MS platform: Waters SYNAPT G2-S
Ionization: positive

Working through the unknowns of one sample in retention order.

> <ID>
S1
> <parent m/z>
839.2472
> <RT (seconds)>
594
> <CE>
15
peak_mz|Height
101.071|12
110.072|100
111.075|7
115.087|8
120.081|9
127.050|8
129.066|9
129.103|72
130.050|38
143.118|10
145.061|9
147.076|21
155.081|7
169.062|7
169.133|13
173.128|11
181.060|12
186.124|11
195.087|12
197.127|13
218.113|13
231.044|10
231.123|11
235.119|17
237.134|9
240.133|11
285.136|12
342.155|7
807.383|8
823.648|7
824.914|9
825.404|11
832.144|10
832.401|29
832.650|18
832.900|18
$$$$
Small ions: 147.076 C5H11N2O3+, 145.061 C5H9N2O3+, 130.050 C5H8NO3+, 129.103 C6H13N2O+, 129.066 C5H9N2O2+, 127.050 C5H7N2O2+, 120.081 C8H10N+, 115.087 C5H11N2O+, 110.072 C5H8N3+, 101.071 C4H9N2O+. Often a marker: 110.072 (histidine immonium); isomers are possible. The spectrum may be mixed.

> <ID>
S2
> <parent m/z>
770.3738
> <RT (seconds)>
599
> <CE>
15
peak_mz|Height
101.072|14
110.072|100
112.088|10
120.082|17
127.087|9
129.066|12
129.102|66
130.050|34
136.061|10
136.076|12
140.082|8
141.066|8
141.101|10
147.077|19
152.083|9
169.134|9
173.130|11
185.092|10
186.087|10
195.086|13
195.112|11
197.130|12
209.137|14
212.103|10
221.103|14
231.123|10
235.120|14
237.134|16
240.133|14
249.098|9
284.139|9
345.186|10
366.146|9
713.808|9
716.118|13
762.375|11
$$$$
Small ions: 169.134 C9H17N2O+, 141.066 C6H9N2O2+, 140.082 C6H10N3O+, 136.076 C8H10NO+, 130.050 C5H8NO3+, 129.066 C5H9N2O2+, 127.087 C6H11N2O+, 120.082 C8H10N+, 101.072 C4H9N2O+. Often a marker: 120.082 (phenylalanine immonium); isomers are possible. The spectrum may be mixed.

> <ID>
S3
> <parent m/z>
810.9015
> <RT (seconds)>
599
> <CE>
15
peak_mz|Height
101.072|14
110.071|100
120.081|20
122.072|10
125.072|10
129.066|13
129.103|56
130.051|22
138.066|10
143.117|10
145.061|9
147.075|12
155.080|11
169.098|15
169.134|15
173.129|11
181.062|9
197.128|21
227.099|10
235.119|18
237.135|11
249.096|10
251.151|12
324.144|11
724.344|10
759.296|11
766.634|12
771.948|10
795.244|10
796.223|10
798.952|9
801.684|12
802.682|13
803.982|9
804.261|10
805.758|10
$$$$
Small ions: 169.098 C8H13N2O2+, 145.061 C5H9N2O3+, 130.051 C5H8NO3+, 129.103 C6H13N2O+, 129.066 C5H9N2O2+, 125.072 C6H9N2O+, 120.081 C8H10N+, 110.071 C5H8N3+. Often a marker: 120.081 (phenylalanine immonium), 110.071 (histidine immonium); isomers are possible. The spectrum may be mixed.

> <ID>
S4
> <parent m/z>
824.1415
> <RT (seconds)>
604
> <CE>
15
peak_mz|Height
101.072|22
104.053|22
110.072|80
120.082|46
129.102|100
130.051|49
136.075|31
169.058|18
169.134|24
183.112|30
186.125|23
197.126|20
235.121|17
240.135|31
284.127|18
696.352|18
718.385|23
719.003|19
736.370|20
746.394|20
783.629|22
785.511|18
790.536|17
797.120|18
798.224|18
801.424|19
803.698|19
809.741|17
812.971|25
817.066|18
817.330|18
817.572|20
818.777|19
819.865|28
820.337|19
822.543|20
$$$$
Small ions: 169.134 C9H17N2O+, 130.051 C5H8NO3+, 120.082 C8H10N+. Often a marker: 120.082 (phenylalanine immonium); isomers are possible. The spectrum may be mixed.

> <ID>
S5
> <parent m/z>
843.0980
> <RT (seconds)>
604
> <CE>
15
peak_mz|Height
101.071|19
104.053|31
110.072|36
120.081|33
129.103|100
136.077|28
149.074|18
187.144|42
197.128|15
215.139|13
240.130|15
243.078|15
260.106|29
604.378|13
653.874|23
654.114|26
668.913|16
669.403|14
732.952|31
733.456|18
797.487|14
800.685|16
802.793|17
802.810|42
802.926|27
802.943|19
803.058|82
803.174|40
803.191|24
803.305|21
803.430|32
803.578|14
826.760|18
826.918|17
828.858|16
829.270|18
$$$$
Small ions: 129.103 C6H13N2O+, 120.081 C8H10N+, 101.071 C4H9N2O+. Often a marker: 120.081 (phenylalanine immonium); isomers are possible. The spectrum may be mixed.

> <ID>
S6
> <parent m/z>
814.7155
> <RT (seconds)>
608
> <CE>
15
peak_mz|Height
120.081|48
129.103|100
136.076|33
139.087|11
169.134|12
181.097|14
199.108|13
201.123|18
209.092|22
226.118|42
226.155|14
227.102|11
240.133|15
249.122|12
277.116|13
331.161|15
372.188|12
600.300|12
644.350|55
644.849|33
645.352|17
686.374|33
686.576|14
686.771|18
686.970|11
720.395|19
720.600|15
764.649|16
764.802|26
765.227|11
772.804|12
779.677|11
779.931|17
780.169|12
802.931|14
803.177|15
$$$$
Small ions: 169.134 C9H17N2O+, 139.087 C7H11N2O+, 136.076 C8H10NO+, 129.103 C6H13N2O+, 120.081 C8H10N+. Often a marker: 136.076 (tyrosine immonium), 120.081 (phenylalanine immonium); isomers are possible. The spectrum may be mixed.

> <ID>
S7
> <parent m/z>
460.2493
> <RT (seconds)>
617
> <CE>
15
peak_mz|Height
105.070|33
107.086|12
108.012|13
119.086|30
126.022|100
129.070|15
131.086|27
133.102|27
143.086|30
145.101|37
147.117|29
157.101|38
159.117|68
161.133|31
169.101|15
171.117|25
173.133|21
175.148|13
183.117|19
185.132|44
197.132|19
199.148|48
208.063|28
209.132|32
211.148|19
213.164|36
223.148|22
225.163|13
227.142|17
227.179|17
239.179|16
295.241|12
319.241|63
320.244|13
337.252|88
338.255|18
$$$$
Small ions: 173.133 C13H17+, 171.117 C13H15+, 169.101 C13H13+, 161.133 C12H17+, 159.117 C12H15+, 157.101 C12H13+, 147.117 C11H15+, 145.101 C11H13+, 143.086 C11H11+, 133.102 C10H13+, 131.086 C10H11+, 129.070 C10H9+, 119.086 C9H11+, 107.086 C8H11+, 105.070 C8H9+.

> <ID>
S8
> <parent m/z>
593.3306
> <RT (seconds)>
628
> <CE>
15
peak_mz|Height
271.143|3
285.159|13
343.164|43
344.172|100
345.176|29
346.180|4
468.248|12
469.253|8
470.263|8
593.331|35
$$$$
Likely formula C33H44N4O6 ([M+H]+, ion C33H45N4O6+).

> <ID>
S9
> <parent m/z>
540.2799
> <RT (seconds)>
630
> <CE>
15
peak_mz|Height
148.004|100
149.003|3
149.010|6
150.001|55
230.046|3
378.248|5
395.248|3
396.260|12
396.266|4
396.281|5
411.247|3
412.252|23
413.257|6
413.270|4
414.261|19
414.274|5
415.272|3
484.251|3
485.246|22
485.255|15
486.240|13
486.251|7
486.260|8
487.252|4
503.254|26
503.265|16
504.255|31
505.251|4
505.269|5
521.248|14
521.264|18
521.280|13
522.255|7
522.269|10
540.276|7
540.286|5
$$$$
No annotation.

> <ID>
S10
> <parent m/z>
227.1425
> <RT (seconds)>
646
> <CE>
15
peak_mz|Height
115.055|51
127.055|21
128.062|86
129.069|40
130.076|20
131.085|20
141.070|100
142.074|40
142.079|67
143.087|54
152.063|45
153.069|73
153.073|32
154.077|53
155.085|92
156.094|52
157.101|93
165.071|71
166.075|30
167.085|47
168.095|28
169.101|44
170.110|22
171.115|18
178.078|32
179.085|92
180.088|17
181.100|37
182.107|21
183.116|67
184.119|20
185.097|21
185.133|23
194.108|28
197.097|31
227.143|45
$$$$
Best ion formula, uncertain: C16H19O+. (p = 0.75).
Peak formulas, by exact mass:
- 115.055 C9H7+
- 127.055 C10H7+
- 128.062 C10H8+•
- 129.069 C10H9+ (loss of C6H10O)
- 141.070 C11H9+ (loss of C5H10O)
- 143.087 C11H11+ (loss of C5H8O)
- 155.085 C12H11+ (loss of C4H8O)
- 156.094 C12H12+•
- 157.101 C12H13+ (loss of C4H6O)
- 165.071 C13H9+ (loss of C3H10O)
- 167.085 C13H11+ (loss of C3H8O)
- 168.095 C13H12+•
- 169.101 C13H13+ (loss of C3H6O)
- 179.085 C14H11+ (loss of C2H8O)
- 183.116 C14H15+ (loss of C2H4O)
- 185.097 C13H13O+ (loss of C3H6)
- 185.133 C14H17+ (loss of C2H2O)
- 194.108 C15H14+•
- 197.097 C14H13O+ (loss of C2H6)
- 227.143 C16H19O+ precursor

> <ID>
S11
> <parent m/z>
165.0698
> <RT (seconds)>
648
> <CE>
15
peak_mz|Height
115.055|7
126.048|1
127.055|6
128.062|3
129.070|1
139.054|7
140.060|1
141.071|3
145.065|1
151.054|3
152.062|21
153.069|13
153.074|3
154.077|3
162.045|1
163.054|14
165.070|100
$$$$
Best ion formula, uncertain: C13H9+.

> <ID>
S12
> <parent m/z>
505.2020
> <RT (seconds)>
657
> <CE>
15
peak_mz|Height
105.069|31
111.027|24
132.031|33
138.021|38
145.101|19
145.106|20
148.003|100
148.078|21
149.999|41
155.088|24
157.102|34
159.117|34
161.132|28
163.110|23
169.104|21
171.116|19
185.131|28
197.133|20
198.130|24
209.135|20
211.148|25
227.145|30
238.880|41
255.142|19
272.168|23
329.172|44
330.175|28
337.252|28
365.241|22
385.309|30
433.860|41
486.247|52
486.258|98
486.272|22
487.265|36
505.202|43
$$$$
Precursor loses C6H8O6 to 329.172. Small ions: 171.116 C13H15+, 161.132 C12H17+, 159.117 C12H15+, 145.101 C11H13+.

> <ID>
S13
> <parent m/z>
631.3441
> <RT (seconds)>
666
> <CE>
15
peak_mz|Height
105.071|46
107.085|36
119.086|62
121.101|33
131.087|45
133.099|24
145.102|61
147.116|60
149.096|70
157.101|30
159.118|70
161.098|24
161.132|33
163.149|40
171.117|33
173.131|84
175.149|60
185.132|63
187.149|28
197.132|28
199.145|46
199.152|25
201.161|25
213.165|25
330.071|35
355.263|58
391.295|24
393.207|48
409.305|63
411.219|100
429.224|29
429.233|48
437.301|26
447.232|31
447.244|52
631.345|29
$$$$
Small ions: 171.117 C13H15+, 161.132 C12H17+, 157.101 C12H13+, 149.096 C10H13O+, 145.102 C11H13+, 121.101 C9H13+, 119.086 C9H11+, 105.071 C8H9+.

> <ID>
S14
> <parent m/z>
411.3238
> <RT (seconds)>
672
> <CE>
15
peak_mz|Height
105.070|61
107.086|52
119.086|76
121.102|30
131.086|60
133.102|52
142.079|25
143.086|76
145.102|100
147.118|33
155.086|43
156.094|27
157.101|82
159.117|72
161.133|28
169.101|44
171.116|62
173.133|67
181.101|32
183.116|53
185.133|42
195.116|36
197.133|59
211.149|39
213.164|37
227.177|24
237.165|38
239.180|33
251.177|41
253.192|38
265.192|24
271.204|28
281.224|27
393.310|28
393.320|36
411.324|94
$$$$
Small ions: 173.133 C13H17+, 169.101 C13H13+, 161.133 C12H17+, 159.117 C12H15+, 155.086 C12H11+, 147.118 C11H15+, 145.102 C11H13+, 143.086 C11H11+, 131.086 C10H11+, 119.086 C9H11+, 107.086 C8H11+, 105.070 C8H9+.

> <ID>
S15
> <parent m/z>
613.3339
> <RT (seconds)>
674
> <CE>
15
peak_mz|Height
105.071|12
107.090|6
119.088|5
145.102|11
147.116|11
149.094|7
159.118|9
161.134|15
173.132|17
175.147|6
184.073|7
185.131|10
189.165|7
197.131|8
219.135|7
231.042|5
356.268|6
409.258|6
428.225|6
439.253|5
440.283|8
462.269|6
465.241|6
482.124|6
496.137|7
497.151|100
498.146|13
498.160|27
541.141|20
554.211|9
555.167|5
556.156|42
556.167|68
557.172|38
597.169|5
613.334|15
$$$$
Small ions: 145.102 C11H13+, 105.071 C8H9+.

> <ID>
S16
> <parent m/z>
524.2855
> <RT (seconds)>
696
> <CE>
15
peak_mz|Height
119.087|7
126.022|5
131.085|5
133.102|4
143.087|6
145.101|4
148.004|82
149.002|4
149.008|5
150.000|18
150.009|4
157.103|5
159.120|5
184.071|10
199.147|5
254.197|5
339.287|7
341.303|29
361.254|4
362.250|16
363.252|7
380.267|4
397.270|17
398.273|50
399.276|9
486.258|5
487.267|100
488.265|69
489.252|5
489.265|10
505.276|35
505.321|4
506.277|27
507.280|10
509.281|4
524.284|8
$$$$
Precursor loses H2O to 506.277. Small ions: 143.087 C11H11+.
